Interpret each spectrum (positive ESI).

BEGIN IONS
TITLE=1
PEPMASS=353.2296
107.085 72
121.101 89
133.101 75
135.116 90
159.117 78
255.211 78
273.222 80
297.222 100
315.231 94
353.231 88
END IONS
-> Low-mass fragments fit 159.117 C12H15+, 133.101 C10H13+, 121.101 C9H13+. Formula: undetermined. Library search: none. Elutes at 345 s.

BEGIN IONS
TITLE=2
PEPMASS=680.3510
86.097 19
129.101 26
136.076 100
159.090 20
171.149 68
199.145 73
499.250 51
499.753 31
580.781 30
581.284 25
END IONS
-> Low-mass fragments fit 171.149 C9H19N2O+, 136.076 C8H10NO+. Commonly read as 136.076 (tyrosine immonium), though other structures fit. Formula: undetermined. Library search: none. Elutes at 276 s.

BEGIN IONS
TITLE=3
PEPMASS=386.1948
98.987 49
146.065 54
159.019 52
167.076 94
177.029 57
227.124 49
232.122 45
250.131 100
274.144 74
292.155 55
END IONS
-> Formula: undetermined. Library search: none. Elutes at 316 s.

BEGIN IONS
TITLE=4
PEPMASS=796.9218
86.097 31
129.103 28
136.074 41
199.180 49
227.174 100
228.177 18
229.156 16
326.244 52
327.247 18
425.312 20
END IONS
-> Low-mass fragments fit 86.097 C5H12N+. Commonly read as 86.097 (leucine or isoleucine immonium), though other structures fit. Formula: undetermined. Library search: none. Elutes at 300 s.

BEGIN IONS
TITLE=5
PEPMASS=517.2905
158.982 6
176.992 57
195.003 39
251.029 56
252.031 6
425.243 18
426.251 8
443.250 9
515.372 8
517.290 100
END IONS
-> Assigned ions: 425.243 C21H39NaO5P+, 251.029 C6H13NaO7P+, 195.003 C3H9NaO6P+, 176.992 C3H7NaO5P+, 158.982 C3H5NaO4P+. Tentatively the lipid LPG O-18:2 (C24H47O8P, [M+Na]+). Confidence 0.65. Elutes at 469 s.

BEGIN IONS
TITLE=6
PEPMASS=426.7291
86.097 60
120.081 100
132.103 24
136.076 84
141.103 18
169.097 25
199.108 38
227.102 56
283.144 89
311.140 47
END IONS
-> Low-mass fragments fit 136.076 C8H10NO+, 120.081 C8H10N+, 86.097 C5H12N+. Commonly read as 136.076 (tyrosine immonium), 120.081 (phenylalanine immonium), 86.097 (leucine or isoleucine immonium), though other structures fit. Formula: undetermined. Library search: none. Elutes at 288 s.

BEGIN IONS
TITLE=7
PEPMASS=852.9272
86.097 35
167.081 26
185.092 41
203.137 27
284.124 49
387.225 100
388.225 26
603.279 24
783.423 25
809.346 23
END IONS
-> Formula: undetermined. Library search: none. Elutes at 265 s.

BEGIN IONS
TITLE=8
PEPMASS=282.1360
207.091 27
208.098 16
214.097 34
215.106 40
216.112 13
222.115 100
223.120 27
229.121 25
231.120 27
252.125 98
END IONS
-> Precursor loses CH2O to 252.125, C2H4O2 to 222.115. Formula: undetermined. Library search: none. Elutes at 499 s.

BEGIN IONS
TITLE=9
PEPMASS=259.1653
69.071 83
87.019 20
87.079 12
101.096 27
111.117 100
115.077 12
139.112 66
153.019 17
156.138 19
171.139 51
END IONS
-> Assigned ions: 171.139 C10H19O2+, 156.138 C9H18NO+, 139.112 C9H15O+, 111.117 C8H15+, 101.096 C6H13O+, 87.019 C2H3N2O2+. Ion formula probably C12H23N2O4+. Confidence 0.53. Elutes at 357 s.

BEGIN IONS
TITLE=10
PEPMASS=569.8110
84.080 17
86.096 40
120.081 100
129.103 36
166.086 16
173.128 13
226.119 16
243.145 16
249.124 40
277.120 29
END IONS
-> Low-mass fragments fit 129.103 C6H13N2O+, 120.081 C8H10N+, 86.096 C5H12N+. Commonly read as 120.081 (phenylalanine immonium), 86.096 (leucine or isoleucine immonium), though other structures fit. Formula: undetermined. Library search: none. Elutes at 274 s.

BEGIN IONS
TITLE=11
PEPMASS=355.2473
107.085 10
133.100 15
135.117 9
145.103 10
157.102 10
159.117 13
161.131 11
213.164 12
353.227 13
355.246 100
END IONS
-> Fragments: 159.117 C12H15+, 157.102 C12H13+, 133.100 C10H13+. Ion formula probably C20H35O5+. Elutes at 323 s.

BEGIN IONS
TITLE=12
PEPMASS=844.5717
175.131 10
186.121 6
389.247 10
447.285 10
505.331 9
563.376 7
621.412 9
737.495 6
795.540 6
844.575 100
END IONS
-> Formula: undetermined. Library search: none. Elutes at 630 s.

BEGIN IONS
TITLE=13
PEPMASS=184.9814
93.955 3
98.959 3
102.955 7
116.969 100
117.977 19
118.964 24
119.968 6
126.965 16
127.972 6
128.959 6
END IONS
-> Likely inorganic or metal-containing ion. Confidence 0.80. Elutes at 665 s.

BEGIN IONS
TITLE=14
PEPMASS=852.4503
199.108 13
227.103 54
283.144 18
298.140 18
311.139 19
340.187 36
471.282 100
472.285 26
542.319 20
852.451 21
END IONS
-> Fragments: 542.319 C25H44N5O8+, 471.282 C22H39N4O7+, 227.103 C10H15N2O4+. Ion formula probably C43H62N7O11+. Confidence 0.69. Elutes at 287 s.

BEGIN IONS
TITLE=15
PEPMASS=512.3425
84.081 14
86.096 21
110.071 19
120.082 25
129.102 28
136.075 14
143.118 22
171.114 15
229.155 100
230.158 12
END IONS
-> Low-mass fragments fit 143.118 C7H15N2O+, 129.102 C6H13N2O+, 110.071 C5H8N3+. Commonly read as 110.071 (histidine immonium), though other structures fit. Formula: undetermined. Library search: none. Elutes at 283 s.

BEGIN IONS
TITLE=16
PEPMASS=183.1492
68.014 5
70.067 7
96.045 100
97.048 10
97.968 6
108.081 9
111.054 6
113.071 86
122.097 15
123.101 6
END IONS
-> Likely formula C10H18N2O ([M+H]+, ion C10H19N2O+). Confidence 0.82. Elutes at 309 s.

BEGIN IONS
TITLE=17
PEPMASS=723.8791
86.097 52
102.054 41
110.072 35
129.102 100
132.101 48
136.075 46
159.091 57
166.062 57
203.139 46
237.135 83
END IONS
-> Low-mass fragments fit 136.075 C8H10NO+, 129.102 C6H13N2O+, 110.072 C5H8N3+. Commonly read as 136.075 (tyrosine immonium), 110.072 (histidine immonium), though other structures fit. Formula: undetermined. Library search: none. Elutes at 274 s.

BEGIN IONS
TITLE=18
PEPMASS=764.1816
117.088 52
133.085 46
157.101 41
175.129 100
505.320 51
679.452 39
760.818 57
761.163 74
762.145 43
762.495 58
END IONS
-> Low-mass fragments fit 157.101 C12H13+. Formula: undetermined. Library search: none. Elutes at 658 s.

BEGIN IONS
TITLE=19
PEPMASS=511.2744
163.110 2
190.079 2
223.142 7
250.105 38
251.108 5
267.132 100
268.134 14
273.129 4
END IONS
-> Ion formula probably C22H40N4NaO8+. Confidence 0.53. Elutes at 316 s.

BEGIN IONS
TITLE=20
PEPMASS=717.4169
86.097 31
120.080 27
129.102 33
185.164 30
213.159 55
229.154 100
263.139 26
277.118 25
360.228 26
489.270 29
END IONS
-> Likely formula C36H56N6O9 ([M+H]+, ion C36H57N6O9+). This scan alone may not settle the call. Confidence 0.81. Elutes at 286 s.

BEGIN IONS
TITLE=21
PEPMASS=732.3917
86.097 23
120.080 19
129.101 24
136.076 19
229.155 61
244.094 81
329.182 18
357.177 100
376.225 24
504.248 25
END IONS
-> Low-mass fragments fit 136.076 C8H10NO+. Commonly read as 136.076 (tyrosine immonium), though other structures fit. Formula: undetermined. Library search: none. Elutes at 290 s.

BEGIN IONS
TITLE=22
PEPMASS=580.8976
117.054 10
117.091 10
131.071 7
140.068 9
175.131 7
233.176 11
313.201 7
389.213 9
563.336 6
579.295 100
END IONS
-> Low-mass fragments fit 131.071 C6H11O3+, 117.091 C6H13O2+. Formula: undetermined. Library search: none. Elutes at 497 s.

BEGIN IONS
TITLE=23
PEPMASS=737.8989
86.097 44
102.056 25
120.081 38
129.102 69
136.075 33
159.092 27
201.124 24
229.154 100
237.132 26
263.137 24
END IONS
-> Low-mass fragments fit 136.075 C8H10NO+, 120.081 C8H10N+, 86.097 C5H12N+. Commonly read as 136.075 (tyrosine immonium), 120.081 (phenylalanine immonium), 86.097 (leucine or isoleucine immonium), though other structures fit. Formula: undetermined. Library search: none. Elutes at 282 s.

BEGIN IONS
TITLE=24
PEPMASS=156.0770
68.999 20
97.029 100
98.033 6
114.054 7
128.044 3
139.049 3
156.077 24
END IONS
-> Likely formula C6H9N3O2 ([M+H]+, ion C6H10N3O2+). Confidence 0.72. Elutes at 266 s.
Chance of each structure for C6H9N3O2 [M+H]+: 5-ethyl-2-imino-1,3-diazinane-4,6-dione, CCC1C(=O)NC(=N)NC1=O 0.34 | 2-amino-3,5,6,7a-tetrahydrofuro[2,3-d]pyrimidin-4-ol, NC1=NC2OCCC2=C(O)N1 0.04 | none of these 0.62

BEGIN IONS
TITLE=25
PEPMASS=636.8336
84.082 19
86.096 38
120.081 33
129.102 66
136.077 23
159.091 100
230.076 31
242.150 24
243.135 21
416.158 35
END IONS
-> Low-mass fragments fit 159.091 C10H11N2+, 129.102 C6H13N2O+, 86.096 C5H12N+. Commonly read as 159.091 (tryptophan immonium), though other structures fit. Formula: undetermined. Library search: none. Elutes at 271 s.

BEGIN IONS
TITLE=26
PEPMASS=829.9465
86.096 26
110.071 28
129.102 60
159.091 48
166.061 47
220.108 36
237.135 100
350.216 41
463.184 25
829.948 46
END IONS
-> Low-mass fragments fit 129.102 C6H13N2O+, 110.071 C5H8N3+, 86.096 C5H12N+. Commonly read as 110.071 (histidine immonium), 86.096 (leucine or isoleucine immonium), though other structures fit. Formula: undetermined. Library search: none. Elutes at 291 s.

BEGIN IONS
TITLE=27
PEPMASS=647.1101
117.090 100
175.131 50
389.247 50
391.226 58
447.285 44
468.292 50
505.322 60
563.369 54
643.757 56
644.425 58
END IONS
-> Formula: undetermined. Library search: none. Elutes at 627 s.

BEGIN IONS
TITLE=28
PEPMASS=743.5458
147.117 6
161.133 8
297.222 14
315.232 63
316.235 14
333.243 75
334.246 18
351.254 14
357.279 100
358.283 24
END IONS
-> Low-mass fragments fit 161.133 C12H17+, 147.117 C11H15+. Formula: undetermined. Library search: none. Elutes at 362 s.

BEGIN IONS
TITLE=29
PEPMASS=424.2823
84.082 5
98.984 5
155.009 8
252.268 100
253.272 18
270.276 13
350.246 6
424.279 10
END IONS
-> Fragment formulas: 350.246 C17H37NO4P+, 252.268 C17H34N+. Likely the lipid LPE O-15:1 (C20H42NO6P, [M+H]+). Confidence 0.90. Elutes at 415 s.

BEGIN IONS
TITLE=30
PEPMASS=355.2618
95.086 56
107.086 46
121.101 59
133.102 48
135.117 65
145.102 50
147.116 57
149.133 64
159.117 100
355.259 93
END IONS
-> Low-mass fragments fit 159.117 C12H15+, 135.117 C10H15+, 121.101 C9H13+. Formula: undetermined. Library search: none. Elutes at 331 s.

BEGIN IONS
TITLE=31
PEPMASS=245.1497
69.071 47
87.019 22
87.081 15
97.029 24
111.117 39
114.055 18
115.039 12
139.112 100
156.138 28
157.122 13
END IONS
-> Tentatively 2-(carbamoylcarbamoyl)-2-ethyl-3-methylhexanoic acid, CCCC(C)C(CC)(C(=O)O)C(=O)NC(N)=O (C11H20N2O4, [M+H]+). Confidence 0.63. Elutes at 316 s.
Chance of each structure for C11H20N2O4 [M+H]+: 2-(carbamoylcarbamoyl)-2-ethyl-3-methylhexanoic acid, CCCC(C)C(CC)(C(=O)O)C(=O)NC(N)=O 0.63 | none of these 0.37

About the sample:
Sample origin: Rattus norvegicus
MS platform: impact
Material: cecal content
Method: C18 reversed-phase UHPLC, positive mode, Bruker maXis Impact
